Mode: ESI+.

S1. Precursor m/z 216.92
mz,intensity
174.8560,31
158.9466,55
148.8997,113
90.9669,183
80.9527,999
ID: Likely inorganic or metal-containing ion. Confidence 0.80. RT 94 s.

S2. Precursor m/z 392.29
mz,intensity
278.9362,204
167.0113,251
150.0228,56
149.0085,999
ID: Likely siloxane background ion. A better scan would help confirm this. Confidence 0.93. RT 143 s.

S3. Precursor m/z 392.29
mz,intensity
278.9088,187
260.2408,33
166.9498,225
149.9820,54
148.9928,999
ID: Likely siloxane background ion. A better scan would help confirm this. Confidence 0.93. RT 132 s.

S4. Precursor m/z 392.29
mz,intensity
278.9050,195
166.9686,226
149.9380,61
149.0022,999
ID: Likely siloxane background ion. A better scan would help confirm this. Confidence 0.93. RT 114 s.

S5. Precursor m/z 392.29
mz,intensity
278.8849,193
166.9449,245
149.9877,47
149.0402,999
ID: Likely siloxane background ion. A better scan would help confirm this. Confidence 0.93. RT 43 s.

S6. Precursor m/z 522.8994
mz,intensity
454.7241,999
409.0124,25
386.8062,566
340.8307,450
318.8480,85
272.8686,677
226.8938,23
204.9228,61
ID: Likely inorganic or metal-containing ion. Confidence 0.65. RT 81 s.

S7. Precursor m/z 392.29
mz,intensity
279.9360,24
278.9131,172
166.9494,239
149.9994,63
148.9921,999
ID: Likely siloxane background ion. A better scan would help confirm this. Confidence 0.93. RT 139 s.

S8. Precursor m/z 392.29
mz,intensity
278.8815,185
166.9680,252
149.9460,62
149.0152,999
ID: Likely siloxane background ion. A better scan would help confirm this. Confidence 0.93. RT 146 s.

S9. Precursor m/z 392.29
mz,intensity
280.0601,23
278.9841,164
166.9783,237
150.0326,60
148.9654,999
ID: Likely siloxane background ion. A better scan would help confirm this. Confidence 0.93. RT 133 s.

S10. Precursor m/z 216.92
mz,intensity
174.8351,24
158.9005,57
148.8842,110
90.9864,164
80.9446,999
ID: Likely inorganic or metal-containing ion. A better scan would help confirm this. Confidence 0.78. RT 92 s.

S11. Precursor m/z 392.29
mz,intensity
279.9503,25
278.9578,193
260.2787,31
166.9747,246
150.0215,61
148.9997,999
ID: Likely siloxane background ion. A better scan would help confirm this. Confidence 0.93. RT 142 s.

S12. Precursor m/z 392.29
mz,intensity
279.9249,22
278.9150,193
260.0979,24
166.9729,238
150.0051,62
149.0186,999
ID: Likely siloxane background ion. A better scan would help confirm this. Confidence 0.93. RT 134 s.

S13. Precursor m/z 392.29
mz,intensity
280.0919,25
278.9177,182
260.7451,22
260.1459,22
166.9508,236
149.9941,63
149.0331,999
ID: Likely siloxane background ion. A better scan would help confirm this. Confidence 0.93. RT 136 s.

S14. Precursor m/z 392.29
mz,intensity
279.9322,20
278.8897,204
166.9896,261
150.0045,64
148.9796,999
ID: Likely siloxane background ion. A better scan would help confirm this. Confidence 0.93. RT 135 s.

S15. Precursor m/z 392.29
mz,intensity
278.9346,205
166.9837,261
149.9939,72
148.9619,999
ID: Likely siloxane background ion. A better scan would help confirm this. Confidence 0.93. RT 141 s.

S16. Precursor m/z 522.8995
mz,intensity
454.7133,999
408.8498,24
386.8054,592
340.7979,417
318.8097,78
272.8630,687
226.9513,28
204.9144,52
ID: Likely inorganic or metal-containing ion. Confidence 0.65. RT 82 s.

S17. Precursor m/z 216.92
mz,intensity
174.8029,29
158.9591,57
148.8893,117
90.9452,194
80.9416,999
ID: Likely inorganic or metal-containing ion. Confidence 0.80. RT 93 s.

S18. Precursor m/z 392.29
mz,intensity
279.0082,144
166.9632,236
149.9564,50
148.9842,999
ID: Likely siloxane background ion. A better scan would help confirm this. Confidence 0.93. RT 117 s.

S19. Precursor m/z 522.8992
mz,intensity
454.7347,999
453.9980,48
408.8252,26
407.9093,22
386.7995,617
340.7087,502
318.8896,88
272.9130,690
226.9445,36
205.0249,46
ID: Likely inorganic or metal-containing ion. Confidence 0.65. RT 80 s.

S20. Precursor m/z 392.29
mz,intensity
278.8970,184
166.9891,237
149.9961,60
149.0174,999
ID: Likely siloxane background ion. A better scan would help confirm this. Confidence 0.93. RT 119 s.

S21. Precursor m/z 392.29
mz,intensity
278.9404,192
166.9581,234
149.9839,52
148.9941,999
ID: Likely siloxane background ion. A better scan would help confirm this. Confidence 0.93. RT 22 s.

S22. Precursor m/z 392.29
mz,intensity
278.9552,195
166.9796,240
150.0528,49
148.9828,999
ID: Likely siloxane background ion. A better scan would help confirm this. Confidence 0.93. RT 147 s.

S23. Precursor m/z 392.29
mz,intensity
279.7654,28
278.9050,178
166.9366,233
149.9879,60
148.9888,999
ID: Likely siloxane background ion. A better scan would help confirm this. Confidence 0.93. RT 118 s.

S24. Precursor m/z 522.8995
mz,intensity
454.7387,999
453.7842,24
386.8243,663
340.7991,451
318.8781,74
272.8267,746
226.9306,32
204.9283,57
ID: Likely inorganic or metal-containing ion. Confidence 0.65. RT 83 s.

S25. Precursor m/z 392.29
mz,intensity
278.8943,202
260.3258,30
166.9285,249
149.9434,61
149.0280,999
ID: Likely siloxane background ion. A better scan would help confirm this. Confidence 0.93. RT 140 s.

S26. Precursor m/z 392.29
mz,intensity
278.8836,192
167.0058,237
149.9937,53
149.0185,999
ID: Likely siloxane background ion. A better scan would help confirm this. Confidence 0.93. RT 33 s.

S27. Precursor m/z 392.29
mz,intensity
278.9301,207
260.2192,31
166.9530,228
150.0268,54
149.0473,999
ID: Likely siloxane background ion. Confidence 0.95. RT 116 s.

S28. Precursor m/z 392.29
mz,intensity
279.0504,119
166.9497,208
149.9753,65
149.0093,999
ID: Likely siloxane background ion. A better scan would help confirm this. Confidence 0.93. RT 137 s.

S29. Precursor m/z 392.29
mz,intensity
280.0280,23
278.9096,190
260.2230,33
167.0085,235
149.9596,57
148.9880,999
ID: Likely siloxane background ion. A better scan would help confirm this. Confidence 0.93. RT 23 s.

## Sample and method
Species: Thalassiosira pseudonana
MS platform: Thermo Scientific LTQ FT Ultra
Extract: 90:10 water:acetonitrile
Method: reverse phase LC, LTQ FT Ultra, ESI positive
Dataset: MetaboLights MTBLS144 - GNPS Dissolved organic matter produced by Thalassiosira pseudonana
Keywords: Thalassiosira pseudonana
